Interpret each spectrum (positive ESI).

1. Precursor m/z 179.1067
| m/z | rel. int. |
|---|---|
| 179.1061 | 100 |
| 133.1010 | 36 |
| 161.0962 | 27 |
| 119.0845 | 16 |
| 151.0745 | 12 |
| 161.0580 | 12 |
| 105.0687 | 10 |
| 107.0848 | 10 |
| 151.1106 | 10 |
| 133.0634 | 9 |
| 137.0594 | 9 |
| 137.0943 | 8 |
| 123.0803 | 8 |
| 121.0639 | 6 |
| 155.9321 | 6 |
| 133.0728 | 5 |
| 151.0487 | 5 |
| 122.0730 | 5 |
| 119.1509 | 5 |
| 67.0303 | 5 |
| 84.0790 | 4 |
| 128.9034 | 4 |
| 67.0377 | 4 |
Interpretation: Mass differences fit H2O to 161.0962, C2H4 to 151.0745, CH2O2 to 133.1010, C2H4O2 to 119.0845. Small ions: 133.1010 C10H13+, 123.0803 C8H11O+, 107.0848 C8H11+. No confident formula. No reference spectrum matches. Retention 3.2 min.

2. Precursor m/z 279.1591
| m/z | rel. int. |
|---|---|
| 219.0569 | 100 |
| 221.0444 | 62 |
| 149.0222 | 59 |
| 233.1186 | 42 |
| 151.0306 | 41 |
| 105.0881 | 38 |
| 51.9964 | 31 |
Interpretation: Ion formula probably C16H23O4+. Retention 3.7 min.

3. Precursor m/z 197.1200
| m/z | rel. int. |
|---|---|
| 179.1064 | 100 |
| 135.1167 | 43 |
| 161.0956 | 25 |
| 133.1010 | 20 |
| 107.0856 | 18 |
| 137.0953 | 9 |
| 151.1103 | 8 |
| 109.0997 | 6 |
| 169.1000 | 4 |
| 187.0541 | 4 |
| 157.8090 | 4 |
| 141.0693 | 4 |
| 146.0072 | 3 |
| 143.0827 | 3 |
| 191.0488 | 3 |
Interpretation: Fragment formulas: 179.1064 C11H15O2+, 161.0956 C11H13O+, 135.1167 C10H15+. C11H17O3+; most likely C11H16O3 as [M+H]+. No structure assigned. (p = 0.83). Retention 3.8 min.
Candidates for C11H16O3 [M+H]+, with the chance of each: Loliolide, CC1(C)CC(O)CC2(C)OC(=O)C=C12: 28%; not listed: 72%

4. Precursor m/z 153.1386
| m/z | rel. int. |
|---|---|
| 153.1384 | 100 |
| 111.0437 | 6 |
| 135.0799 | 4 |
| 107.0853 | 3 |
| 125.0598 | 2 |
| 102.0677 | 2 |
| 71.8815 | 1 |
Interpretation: Small ions: 107.0853 C8H11+. No confident formula. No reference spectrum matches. Retention 4.0 min.

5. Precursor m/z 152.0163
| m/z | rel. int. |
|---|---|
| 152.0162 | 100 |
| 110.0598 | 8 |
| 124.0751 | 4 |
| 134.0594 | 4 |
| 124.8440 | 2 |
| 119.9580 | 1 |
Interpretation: Ion formula probably C7H6NOS+. Retention 4.0 min.

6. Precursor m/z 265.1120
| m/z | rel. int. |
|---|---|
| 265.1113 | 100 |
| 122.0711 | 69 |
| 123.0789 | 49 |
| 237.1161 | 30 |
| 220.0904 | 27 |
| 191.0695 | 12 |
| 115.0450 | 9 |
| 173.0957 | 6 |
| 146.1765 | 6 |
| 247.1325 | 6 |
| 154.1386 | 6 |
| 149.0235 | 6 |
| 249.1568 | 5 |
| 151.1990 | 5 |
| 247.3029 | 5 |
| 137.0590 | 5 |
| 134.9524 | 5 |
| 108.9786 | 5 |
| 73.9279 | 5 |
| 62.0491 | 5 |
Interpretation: Mass differences fit CO to 237.1161, CH3NO to 220.0904. Fragment formulas: 237.1161 C11H17N4S+, 220.0904 C11H14N3S+, 122.0711 C6H8N3+. Ion formula probably C12H17N4OS+. (p = 0.80). Retention 5.8 min.

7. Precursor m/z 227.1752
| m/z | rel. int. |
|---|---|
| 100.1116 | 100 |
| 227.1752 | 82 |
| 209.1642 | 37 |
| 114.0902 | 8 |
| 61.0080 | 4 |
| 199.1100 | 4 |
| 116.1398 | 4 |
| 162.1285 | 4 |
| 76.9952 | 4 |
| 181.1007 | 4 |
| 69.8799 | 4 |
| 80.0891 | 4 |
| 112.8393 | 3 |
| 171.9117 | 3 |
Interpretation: Mass differences fit H2O to 209.1642. Tentatively 1,8-diazacyclotetradecane-2,7-dione, O=C1CCCCC(=O)NCCCCCCN1 (C12H22N2O2, [M+H]+). This scan alone may not settle the call. (p = 0.59). Retention 6.0 min.
Candidates for C12H22N2O2 [M+H]+, with the chance of each: 1,8-diazacyclotetradecane-2,7-dione, O=C1CCCCC(=O)NCCCCCCN1: 59%; not listed: 41%

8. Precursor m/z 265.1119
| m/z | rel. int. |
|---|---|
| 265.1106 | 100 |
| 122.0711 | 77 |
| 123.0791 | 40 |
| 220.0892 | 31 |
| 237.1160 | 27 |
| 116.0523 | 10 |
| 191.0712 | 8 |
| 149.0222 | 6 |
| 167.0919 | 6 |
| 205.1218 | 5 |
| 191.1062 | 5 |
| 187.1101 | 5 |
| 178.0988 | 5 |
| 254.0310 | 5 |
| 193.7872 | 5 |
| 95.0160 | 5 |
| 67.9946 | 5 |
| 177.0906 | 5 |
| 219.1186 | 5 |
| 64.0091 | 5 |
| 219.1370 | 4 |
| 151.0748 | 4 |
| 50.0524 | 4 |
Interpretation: Mass differences fit CO to 237.1160, CH3NO to 220.0892. Peaks explained: 220.0892 C11H14N3S+, 122.0711 C6H8N3+. Ion formula probably C12H17N4OS+. (p = 0.80). Retention 7.9 min.

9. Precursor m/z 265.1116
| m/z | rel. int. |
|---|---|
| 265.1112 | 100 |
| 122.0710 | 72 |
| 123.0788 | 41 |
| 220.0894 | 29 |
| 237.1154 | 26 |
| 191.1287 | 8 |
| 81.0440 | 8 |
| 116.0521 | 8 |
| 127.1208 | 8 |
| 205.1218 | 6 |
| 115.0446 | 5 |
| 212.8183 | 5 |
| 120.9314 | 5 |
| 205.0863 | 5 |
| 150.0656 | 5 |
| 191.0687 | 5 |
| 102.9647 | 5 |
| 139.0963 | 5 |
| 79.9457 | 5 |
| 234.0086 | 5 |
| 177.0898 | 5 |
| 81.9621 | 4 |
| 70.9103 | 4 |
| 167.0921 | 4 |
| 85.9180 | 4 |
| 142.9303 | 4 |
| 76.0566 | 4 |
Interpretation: Mass differences fit CO to 237.1154, CH3NO to 220.0894. Fragment formulas: 237.1154 C11H17N4S+, 220.0894 C11H14N3S+, 191.1287 C10H15N4+, 122.0710 C6H8N3+. Ion formula probably C12H17N4OS+. (p = 0.80). Retention 8.8 min.

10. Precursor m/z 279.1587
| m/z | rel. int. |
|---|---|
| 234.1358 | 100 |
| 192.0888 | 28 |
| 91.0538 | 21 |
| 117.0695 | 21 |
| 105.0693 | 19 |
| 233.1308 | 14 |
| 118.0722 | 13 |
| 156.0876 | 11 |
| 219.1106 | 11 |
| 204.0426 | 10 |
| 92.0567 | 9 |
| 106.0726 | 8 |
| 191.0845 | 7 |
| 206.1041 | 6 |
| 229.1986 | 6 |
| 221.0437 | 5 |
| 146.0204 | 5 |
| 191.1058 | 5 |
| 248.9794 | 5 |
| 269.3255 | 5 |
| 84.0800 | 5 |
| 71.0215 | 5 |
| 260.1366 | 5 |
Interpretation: Ion formula probably C16H23O4+. This spectrum alone may not be enough to confirm it. Retention 10.1 min.

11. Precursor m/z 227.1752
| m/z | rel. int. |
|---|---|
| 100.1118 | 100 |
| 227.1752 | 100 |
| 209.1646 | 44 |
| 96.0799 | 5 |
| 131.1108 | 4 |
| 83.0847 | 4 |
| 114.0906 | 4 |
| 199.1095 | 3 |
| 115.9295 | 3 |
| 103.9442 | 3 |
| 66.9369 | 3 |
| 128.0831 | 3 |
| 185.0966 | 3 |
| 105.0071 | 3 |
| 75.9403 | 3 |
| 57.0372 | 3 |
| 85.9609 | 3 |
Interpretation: Mass differences fit H2O to 209.1646. Main product ions: 209.1646 C12H21N2O+, 100.1118 C6H14N+, 96.0799 C6H10N+. C12H23N2O2+; most likely C12H22N2O2 as [M+H]+. No structure assigned. (p = 0.81). Retention 10.5 min.
Candidates for C12H22N2O2 [M+H]+, with the chance of each: 1,8-diazacyclotetradecane-2,7-dione, O=C1CCCCC(=O)NCCCCCCN1: 37%; not listed: 63%

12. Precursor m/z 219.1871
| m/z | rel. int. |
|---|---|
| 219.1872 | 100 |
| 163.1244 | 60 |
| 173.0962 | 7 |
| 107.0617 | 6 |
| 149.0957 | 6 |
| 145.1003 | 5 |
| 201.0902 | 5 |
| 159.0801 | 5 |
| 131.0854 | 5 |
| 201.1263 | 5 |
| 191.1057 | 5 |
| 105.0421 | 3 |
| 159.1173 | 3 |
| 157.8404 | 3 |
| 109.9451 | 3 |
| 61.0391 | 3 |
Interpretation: Mass differences fit C4H8 to 163.1244. Fragment formulas: 163.1244 C8H20OP+, 107.0617 C4H12OP+. Ion formula probably C12H28OP+. (p = 0.74). Retention 10.7 min.
Candidates for C12H27OP [M+H]+, with the chance of each: Tributylphosphine oxide, CCCCP(=O)(CCCC)CCCC: 31%; 1-[bis(2-methylpropyl)phosphoryl]-2-methylpropane, CC(C)CP(=O)(CC(C)C)CC(C)C: 3%; not listed: 66%

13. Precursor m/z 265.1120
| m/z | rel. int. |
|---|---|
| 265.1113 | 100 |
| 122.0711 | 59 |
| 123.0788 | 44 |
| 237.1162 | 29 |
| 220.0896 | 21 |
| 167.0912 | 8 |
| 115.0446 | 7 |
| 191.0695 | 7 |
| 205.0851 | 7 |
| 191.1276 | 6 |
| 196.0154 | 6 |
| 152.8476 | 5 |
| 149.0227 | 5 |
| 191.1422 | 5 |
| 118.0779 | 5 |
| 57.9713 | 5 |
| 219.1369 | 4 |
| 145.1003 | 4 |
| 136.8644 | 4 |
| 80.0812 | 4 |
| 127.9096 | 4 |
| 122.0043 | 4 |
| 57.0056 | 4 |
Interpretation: Mass differences fit CO to 237.1162, CH3NO to 220.0896. Ion formula probably C12H17N4OS+. (p = 0.80). Retention 10.9 min.

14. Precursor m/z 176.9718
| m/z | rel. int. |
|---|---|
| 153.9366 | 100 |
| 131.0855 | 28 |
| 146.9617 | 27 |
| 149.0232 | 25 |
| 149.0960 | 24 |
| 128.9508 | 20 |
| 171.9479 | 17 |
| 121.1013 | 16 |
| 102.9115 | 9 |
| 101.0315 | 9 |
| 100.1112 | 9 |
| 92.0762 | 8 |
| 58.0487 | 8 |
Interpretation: Mass differences fit CH2O to 146.9617. No confident formula. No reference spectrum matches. Retention 11.0 min.

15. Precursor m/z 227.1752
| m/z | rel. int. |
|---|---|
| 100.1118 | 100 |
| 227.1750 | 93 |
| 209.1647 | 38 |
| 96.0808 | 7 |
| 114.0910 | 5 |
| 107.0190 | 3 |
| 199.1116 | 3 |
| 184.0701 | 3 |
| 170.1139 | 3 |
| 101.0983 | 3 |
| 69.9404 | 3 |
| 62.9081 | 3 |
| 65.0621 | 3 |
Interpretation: Mass differences fit H2O to 209.1647. Fragment formulas: 209.1647 C12H21N2O+, 100.1118 C6H14N+, 96.0808 C6H10N+. C12H23N2O2+; most likely C12H22N2O2 as [M+H]+. No structure assigned. (p = 0.81). Retention 11.4 min.
Candidates for C12H22N2O2 [M+H]+, with the chance of each: 1,8-diazacyclotetradecane-2,7-dione, O=C1CCCCC(=O)NCCCCCCN1: 37%; not listed: 63%

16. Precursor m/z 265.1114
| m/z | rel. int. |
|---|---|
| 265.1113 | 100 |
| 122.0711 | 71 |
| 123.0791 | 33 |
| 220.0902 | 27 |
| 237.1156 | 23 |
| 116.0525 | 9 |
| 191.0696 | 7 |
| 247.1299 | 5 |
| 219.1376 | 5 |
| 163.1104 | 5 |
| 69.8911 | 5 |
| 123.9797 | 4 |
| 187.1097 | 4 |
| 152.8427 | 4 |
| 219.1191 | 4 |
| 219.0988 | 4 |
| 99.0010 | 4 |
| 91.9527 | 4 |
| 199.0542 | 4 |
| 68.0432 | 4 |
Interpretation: Mass differences fit CO to 237.1156, CH3NO to 220.0902. Main product ions: 220.0902 C11H14N3S+, 122.0711 C6H8N3+. Ion formula probably C12H17N4OS+. (p = 0.80). Retention 11.8 min.

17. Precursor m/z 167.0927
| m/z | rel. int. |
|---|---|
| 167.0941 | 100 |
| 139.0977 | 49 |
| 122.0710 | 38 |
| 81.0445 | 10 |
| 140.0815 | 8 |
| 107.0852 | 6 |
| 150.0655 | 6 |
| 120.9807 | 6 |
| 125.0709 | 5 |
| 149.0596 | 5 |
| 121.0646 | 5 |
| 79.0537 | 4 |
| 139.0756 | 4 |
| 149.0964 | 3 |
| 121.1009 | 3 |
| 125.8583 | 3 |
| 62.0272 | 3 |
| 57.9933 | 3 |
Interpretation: Mass differences fit NH3 to 150.0655, HCN to 140.0815, CO to 139.0977, CH3NO to 122.0710. Formula candidates: C7H11N4O+ (57% of fragment height). If C7H11N4O+: assigned ions: 140.0815 C6H10N3O+, 139.0977 C6H11N4+, 122.0710 C6H8N3+, 81.0445 C4H5N2+. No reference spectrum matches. Retention 12.0 min.

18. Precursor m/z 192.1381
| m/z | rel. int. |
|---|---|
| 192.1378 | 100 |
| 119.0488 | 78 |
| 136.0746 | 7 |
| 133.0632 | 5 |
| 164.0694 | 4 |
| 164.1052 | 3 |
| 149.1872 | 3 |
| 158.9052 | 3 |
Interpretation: The ion is C12H18NO+. This scan alone may not settle the call. (p = 0.98). Retention 12.1 min.

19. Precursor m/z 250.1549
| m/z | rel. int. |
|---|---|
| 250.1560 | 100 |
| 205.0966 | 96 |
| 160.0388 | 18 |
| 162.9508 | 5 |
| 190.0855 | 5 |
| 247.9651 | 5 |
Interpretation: Mass differences fit C2H7N to 205.0966. Fragment formulas: 205.0966 C11H13N2O2+, 190.0855 C11H12NO2+. Ion formula probably C13H20N3O2+. (p = 0.64). Retention 13.6 min.

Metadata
MS platform: Q Exactive
Sample metadata: run type: blank
Data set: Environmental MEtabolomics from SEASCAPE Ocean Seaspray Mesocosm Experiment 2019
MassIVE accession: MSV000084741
